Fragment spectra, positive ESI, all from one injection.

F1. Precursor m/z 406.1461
150.0585	100
130.0499	60	C5H8NO3+
133.0310	49
148.0608	46	C5H10NO4+
104.0533	38
136.0626	34	C7H8N2O+•
84.0445	30	C4H6NO+
102.0550	28	C4H8NO2+
129.1021	23
241.0826	22	C10H13N2O5+ (C5H11NO5 lost)
130.0873	21	C6H12NO2+
147.1119	18
259.0916	18	C10H15N2O6+ (C5H9NO4 lost)
168.0647	18
217.1180	14	C9H17N2O4+ (C6H7NO6 lost)
147.0768	14	C5H11N2O3+
175.1192	13
120.0795	13
ID: Tentative composition C15H24N3O10+. Elutes at 20 s.
Candidates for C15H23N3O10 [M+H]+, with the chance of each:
- H-gamma-Glu-gamma-Glu-Glu-OH, NC(CCC(=O)NC(CCC(=O)NC(CCC(=O)O)C(=O)O)C(=O)O)C(=O)O, p=0.20
- H-Glu-Glu-Glu-OH, NC(CCC(=O)O)C(=O)NC(CCC(=O)O)C(=O)NC(CCC(=O)O)C(=O)O, p=0.10
- NC(CCC(=O)NC(CCC(=O)O)C(=O)NC(CCC(=O)O)C(=O)O)C(=O)O, p=0.06
- NC(CCC(=O)OC(=O)CCC(N)C(=O)OC(=O)CCC(N)C(=O)O)C(=O)O, p=0.03
- something else, p=0.61

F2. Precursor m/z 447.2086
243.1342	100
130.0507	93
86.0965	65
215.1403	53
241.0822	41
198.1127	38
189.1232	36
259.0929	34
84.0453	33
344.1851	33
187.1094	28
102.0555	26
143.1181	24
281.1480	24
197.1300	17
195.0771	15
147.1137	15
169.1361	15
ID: Small ions: 130.0507 C5H8NO3+, 102.0555 C4H8NO2+, 86.0965 C5H12N+, 84.0453 C4H6NO+. Elutes at 60 s.

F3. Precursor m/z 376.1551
116.0709	100	C5H10NO2+
104.0536	47	C4H10NS+
136.0769	47	C8H10NO+
261.0920	40	C10H17N2O4S+ (C5H9NO2 lost)
86.0966	29	C5H12N+
215.0863	19	C9H15N2O2S+ (C6H11NO4 lost)
167.0830	19	C8H11N2O2+
102.0557	12	C4H8NO2+
129.1050	12
182.0817	11	C9H12NO3+ (C6H14N2O3S lost)
84.0809	11	C5H10N+
159.0934	9
147.1124	9	C6H15N2O2+
130.0852	9
84.0442	9	C4H6NO+
247.1099	8	C13H15N2O3+ (C2H11NO3S lost)
213.0885	8	C9H13N2O4+ (C6H13NO2S lost)
117.0714	8
ID: Tentatively Glu-Met-Pro, CSCCC(NC(=O)C(N)CCC(=O)O)C(=O)N1CCCC1C(=O)O or a related isomer (C15H25N3O6S, [M+H]+). Class: Carboxylic acids and derivatives. Elutes at 118 s.
Candidates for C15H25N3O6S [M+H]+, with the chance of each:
- Glu-Met-Pro, CSCCC(NC(=O)C(N)CCC(=O)O)C(=O)N1CCCC1C(=O)O, p=0.50
- something else, p=0.50

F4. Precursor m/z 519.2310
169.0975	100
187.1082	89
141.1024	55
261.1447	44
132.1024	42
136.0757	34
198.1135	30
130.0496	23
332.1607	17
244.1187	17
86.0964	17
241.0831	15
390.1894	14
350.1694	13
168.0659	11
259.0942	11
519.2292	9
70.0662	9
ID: Mass differences fit C5H7NO3 to 390.1894. Small ions: 130.0496 C5H8NO3+, 86.0964 C5H12N+, 70.0662 C4H8N+. Elutes at 132 s.

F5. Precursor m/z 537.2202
293.1138	100	C14H17N2O5+
136.0755	76	C8H10NO+
248.0916	40	C13H14NO4+
265.1194	26	C13H17N2O4+
394.1632	24
116.0714	23	C5H10NO2+
130.0495	23	C5H8NO3+
241.0826	17	C10H13N2O5+
279.1355	15	C14H19N2O4+
259.0941	15	C10H15N2O6+
422.1570	13	C19H24N3O8+ (C5H9NO2 lost)
294.1181	12
147.0775	10	C5H11N2O3+
202.0866	10	C12H12NO2+
331.1277	9
249.0943	9
102.0547	7	C4H8NO2+
137.0793	7
ID: Ion C24H33N4O10+, likely [M+H]+ of C24H32N4O10; structure open. Elutes at 135 s.
Candidates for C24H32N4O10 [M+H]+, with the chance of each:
- NC(Cc1ccc(O)cc1)C(=O)NC(CCC(=O)O)C(=O)NC(CCC(=O)O)C(=O)N1CCCC1C(=O)O (in silico), p=0.06
- NC(CCC(=O)O)C(=O)NC(Cc1ccc(O)cc1)C(=O)NC(CCC(=O)O)C(=O)N1CCCC1C(=O)O (in silico), p=0.03
- NC(CCC(=O)NC(CCC(=O)O)C(=O)NC(Cc1ccc(O)cc1)C(=O)N1CCCC1C(=O)O)C(=O)O (in silico), p=0.03
- something else, p=0.88

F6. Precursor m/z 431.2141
215.1390	100	C10H19N2O3+
86.0965	36	C5H12N+
243.1328	23
116.0712	22	C5H10NO2+
187.1079	21	C8H15N2O3+
201.1236	14	C9H17N2O3+
216.1438	13
189.1237	12	C8H17N2O3+
203.0654	11	C7H11N2O5+
147.1126	10	C6H15N2O2+
70.0658	10	C4H8N+
175.0738	10
157.0623	9
229.1196	8	C10H17N2O4+
229.1568	8	C11H21N2O3+
183.1477	8
72.0823	7
183.1129	7	C9H15N2O2+
ID: Tentative composition C18H31N4O8+. This spectrum alone may not be enough to confirm it. Elutes at 152 s.

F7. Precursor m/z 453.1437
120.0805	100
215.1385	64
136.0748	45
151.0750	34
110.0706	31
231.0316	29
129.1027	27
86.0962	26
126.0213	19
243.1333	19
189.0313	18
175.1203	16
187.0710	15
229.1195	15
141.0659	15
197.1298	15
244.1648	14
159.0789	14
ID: Small ions: 141.0659 C6H9N2O2+, 86.0962 C5H12N+. Elutes at 177 s.

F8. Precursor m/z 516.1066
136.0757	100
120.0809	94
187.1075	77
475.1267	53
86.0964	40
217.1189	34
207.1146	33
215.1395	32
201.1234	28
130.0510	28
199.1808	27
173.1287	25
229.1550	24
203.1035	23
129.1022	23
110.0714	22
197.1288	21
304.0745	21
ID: Small ions: 130.0510 C5H8NO3+, 86.0964 C5H12N+. Elutes at 178 s.

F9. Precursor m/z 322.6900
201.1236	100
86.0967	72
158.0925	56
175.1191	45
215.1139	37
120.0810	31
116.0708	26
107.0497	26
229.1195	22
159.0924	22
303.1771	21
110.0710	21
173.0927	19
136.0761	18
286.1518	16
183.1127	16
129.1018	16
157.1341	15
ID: Small ions: 116.0708 C5H10NO2+, 110.0710 C5H8N3+, 107.0497 C7H7O+, 86.0967 C5H12N+. Elutes at 181 s.

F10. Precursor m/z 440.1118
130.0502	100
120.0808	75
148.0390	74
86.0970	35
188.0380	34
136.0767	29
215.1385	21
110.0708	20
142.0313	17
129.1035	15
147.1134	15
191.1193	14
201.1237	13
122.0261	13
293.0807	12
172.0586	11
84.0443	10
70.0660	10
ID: Small ions: 136.0767 C8H10NO+, 130.0502 C5H8NO3+, 110.0708 C5H8N3+, 86.0970 C5H12N+, 84.0443 C4H6NO+, 70.0660 C4H8N+. Elutes at 183 s.

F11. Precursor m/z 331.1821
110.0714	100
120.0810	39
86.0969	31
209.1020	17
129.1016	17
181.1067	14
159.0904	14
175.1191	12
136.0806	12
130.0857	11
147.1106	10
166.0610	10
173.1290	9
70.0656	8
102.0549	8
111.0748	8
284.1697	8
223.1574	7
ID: Small ions: 102.0549 C4H8NO2+, 86.0969 C5H12N+, 70.0656 C4H8N+. Elutes at 201 s.

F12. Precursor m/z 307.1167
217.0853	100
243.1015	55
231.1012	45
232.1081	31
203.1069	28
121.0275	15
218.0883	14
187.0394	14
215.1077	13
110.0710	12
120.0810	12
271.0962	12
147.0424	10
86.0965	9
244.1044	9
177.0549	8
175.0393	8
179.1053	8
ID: Mass differences fit 2 H2O to 271.0962, CH2O2 + H2O to 243.1015. Small ions: 110.0710 C5H8N3+, 86.0965 C5H12N+. Elutes at 208 s.

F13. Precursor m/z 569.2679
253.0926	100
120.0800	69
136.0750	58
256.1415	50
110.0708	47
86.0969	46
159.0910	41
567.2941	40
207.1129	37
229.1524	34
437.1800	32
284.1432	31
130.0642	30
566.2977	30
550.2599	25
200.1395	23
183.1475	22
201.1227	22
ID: Small ions: 86.0969 C5H12N+. Elutes at 215 s.

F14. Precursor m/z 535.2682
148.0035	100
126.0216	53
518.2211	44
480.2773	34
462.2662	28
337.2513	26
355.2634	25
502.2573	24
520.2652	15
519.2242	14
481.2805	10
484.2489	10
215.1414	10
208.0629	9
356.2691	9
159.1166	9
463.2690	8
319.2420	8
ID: Small ions: 159.1166 C12H15+. Elutes at 235 s.

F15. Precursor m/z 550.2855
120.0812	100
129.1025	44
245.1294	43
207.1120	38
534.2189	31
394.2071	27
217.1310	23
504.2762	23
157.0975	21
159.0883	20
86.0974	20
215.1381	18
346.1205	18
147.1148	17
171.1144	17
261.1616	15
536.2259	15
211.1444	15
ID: Small ions: 86.0974 C5H12N+. Elutes at 248 s.

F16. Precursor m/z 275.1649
177.0919	100	C11H13O2+ (C6H10O lost)
137.0598	81	C8H9O2+ (C9H14O lost)
163.0750	35	C10H11O2+ (C7H12O lost)
189.0927	30	C12H13O2+ (C5H10O lost)
175.0757	20	C11H11O2+ (C6H12O lost)
149.0964	20	C10H13O+ (C7H10O2 lost)
178.0955	14
135.0824	14
159.0838	12
121.0636	11
161.0610	11	C10H9O2+ (C7H14O lost)
162.0714	11
187.0783	11
191.1092	11
143.0863	10	C11H11+ (C6H12O3 lost)
201.0909	10	C13H13O2+ (C4H10O lost)
149.0570	10
109.0647	7	C7H9O+ (C10H14O2 lost)
ID: Ion C17H23O3+, likely [M+H]+ of C17H22O3; structure open. Elutes at 262 s.
Candidates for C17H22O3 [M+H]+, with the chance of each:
- CC(C)=CCC(=O)C1(C)CCc2cc(O)cc(C)c2O1 (in silico), p=0.14
- CC(C)=CC(=O)CC1(C)CCc2cc(O)cc(C)c2O1 (in silico), p=0.07
- Cc1cc(O)c2c(c1)OC(C)(CCC(=O)C(C)C)C=C2, p=0.04
- something else, p=0.75

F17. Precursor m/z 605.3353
357.1818	100	C20H25N2O4+
358.1876	34
605.3342	17	C34H45N4O6+ precursor
180.1025	8	C10H14NO2+
245.1311	7
480.2486	5	C27H34N3O5+ (C7H11NO lost)
359.1905	5
217.1379	5
482.2634	4	C27H36N3O5+ (C7H9NO lost)
481.2583	4	C29H37O6+ (C5H8N4 lost)
ID: Ion C34H45N4O6+, likely [M+H]+ of C34H44N4O6; structure open. Class: Tetrapyrroles and derivatives. Elutes at 270 s.
Candidates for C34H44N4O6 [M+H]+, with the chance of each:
- C=CC1=C(C)C(Cc2[nH]c(CC3N=C(CC4NC(=O)C(C)C4=CC)C(C)=C3CCC(=O)O)c(CCC(=O)OC)c2C)NC1=O, p=0.14
- something else, p=0.86

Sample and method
Species: Mus musculus
Instrument: impact
Method: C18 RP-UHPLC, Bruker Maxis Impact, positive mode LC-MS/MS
Tags: GNPS, Metabolomics, mus musculus
Accession: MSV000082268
